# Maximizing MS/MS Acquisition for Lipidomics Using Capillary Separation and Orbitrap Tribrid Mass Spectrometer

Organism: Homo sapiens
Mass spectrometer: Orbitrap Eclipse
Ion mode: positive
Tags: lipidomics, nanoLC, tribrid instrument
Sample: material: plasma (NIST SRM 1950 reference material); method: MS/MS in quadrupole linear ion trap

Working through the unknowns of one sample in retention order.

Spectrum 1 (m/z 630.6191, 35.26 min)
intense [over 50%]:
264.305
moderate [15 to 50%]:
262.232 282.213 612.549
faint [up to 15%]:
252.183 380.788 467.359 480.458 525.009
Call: Ion formula probably C42H80NO2+. Another ion of the same compound would help confirm this. Some main peaks are unassigned, so the spectrum may be mixed.

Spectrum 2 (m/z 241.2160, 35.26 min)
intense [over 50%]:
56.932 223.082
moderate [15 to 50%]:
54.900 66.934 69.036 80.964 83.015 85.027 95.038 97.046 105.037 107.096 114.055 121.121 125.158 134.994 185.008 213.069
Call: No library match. No formula scored well.

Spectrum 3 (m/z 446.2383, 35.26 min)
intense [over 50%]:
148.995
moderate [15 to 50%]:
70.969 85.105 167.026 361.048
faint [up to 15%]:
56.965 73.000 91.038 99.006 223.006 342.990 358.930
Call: Ion formula probably C21H36NO9+. Some main peaks are unassigned, so the spectrum may be mixed.

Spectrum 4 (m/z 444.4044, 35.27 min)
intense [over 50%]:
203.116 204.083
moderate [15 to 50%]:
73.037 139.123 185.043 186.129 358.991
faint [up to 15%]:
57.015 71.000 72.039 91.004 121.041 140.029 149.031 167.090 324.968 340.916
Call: Ion formula probably C26H54NO4+. A better scan would help confirm this. Some main peaks are unassigned, so the spectrum may be mixed.

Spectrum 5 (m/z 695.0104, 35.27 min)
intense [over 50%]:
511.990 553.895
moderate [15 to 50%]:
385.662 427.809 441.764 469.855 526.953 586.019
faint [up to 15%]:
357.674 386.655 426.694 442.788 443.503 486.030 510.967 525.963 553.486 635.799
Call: Reads as inorganic or metal-containing ion. Confidence 0.65.

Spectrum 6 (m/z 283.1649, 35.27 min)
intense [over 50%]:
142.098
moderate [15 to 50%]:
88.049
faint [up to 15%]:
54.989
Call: Ion formula probably C14H23N2O4+. A better scan would help confirm this. Confidence 0.73.
Structure candidates for C7H11NO2 [2M+H]+, most likely first: 0.24 1-morpholin-4-ylprop-2-en-1-one, C=CC(=O)N1CCOCC1; 0.76 none of these

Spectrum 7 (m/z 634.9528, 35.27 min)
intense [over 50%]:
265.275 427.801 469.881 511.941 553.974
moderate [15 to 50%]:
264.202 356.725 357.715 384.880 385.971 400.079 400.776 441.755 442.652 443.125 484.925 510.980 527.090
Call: Reads as inorganic or metal-containing ion. Confidence 0.65.

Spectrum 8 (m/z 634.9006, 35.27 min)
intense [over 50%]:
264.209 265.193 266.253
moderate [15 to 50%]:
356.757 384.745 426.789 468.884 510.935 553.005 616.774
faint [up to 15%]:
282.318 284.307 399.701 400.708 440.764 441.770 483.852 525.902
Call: Reads as inorganic or metal-containing ion. Confidence 0.65.

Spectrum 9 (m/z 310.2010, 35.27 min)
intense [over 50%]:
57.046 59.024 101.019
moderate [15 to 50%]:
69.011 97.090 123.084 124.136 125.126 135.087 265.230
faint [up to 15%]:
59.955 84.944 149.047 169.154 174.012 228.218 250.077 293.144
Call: Ion formula probably C17H28NO4+. Some main peaks are unassigned, so the spectrum may be mixed.

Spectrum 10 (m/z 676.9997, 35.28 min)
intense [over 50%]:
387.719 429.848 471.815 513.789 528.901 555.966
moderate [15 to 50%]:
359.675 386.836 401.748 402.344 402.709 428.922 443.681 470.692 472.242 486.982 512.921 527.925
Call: Reads as inorganic or metal-containing ion. Confidence 0.65.

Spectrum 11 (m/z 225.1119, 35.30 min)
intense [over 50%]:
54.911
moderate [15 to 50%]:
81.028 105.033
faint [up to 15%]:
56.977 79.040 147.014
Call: The ion is C12H17O4+. A better scan would help confirm this.

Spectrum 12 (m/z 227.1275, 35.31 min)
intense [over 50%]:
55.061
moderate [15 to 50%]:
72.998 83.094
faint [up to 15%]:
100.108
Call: Ion formula probably C12H19O4+. A better scan would help confirm this. Some main peaks are unassigned, so the spectrum may be mixed.

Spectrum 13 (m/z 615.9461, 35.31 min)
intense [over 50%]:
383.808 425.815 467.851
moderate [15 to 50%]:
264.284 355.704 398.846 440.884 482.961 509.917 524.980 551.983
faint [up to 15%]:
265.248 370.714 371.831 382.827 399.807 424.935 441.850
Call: Reads as inorganic or metal-containing ion. Confidence 0.65.

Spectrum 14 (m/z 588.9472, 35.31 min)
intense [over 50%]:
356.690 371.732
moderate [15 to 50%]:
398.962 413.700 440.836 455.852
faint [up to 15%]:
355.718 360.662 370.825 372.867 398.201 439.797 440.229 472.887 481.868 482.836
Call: Reads as inorganic or metal-containing ion. Confidence 0.65.

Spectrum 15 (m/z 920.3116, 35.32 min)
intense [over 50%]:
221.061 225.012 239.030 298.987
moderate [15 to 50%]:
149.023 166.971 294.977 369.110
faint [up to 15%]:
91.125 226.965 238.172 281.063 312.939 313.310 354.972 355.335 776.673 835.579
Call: Reads as siloxane background ion. A better scan would help confirm this. Confidence 0.93.

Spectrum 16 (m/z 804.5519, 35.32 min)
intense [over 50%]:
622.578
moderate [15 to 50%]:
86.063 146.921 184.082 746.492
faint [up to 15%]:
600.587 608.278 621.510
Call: The ion is C44H80NNaO8P+. A better scan would help confirm this.

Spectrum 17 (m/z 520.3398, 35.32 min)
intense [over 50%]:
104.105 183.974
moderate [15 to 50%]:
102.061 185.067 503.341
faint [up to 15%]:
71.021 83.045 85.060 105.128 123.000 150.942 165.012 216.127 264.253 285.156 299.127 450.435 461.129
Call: Ion C26H51NO7P+, likely [M+H]+ of C26H50NO7P; structure open. Some main peaks are unassigned, so the spectrum may be mixed.

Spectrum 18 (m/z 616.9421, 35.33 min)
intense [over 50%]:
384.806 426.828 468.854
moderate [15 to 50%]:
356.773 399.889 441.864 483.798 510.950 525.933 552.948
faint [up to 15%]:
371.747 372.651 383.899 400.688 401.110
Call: Reads as inorganic or metal-containing ion. Confidence 0.65.

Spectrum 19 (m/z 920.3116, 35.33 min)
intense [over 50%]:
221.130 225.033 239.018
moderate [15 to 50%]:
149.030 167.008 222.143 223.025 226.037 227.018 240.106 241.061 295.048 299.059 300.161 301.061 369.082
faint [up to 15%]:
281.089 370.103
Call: Reads as siloxane background ion. A better scan would help confirm this. Confidence 0.93.

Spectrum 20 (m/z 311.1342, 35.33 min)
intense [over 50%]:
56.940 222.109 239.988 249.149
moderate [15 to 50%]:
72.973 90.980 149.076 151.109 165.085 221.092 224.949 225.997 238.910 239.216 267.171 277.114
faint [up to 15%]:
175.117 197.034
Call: Reads as siloxane background ion. A better scan would help confirm this. Confidence 0.93.

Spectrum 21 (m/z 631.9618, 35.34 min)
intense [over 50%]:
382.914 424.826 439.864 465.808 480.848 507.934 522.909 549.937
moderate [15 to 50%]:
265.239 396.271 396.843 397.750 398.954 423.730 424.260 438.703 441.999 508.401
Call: Reads as inorganic or metal-containing ion. Confidence 0.65.

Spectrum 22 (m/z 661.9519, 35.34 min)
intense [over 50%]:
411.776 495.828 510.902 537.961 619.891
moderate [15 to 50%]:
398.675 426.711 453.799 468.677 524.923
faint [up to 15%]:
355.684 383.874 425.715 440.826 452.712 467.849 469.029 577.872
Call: Reads as inorganic or metal-containing ion. Confidence 0.65.

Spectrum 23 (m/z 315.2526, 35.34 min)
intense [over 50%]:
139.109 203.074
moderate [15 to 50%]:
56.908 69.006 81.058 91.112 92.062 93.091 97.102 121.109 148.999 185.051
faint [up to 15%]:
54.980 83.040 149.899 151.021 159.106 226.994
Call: The ion is C18H35O4+. A better scan would help confirm this. Some main peaks are unassigned, so the spectrum may be mixed.

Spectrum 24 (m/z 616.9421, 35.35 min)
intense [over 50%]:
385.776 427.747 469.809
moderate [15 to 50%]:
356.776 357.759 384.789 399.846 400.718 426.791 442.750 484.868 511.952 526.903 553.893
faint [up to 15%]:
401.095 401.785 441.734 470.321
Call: Reads as inorganic or metal-containing ion. Confidence 0.65.

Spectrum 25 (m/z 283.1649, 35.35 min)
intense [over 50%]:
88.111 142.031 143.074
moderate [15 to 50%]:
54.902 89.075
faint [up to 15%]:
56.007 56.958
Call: Ion formula probably C14H23N2O4+. A better scan would help confirm this.
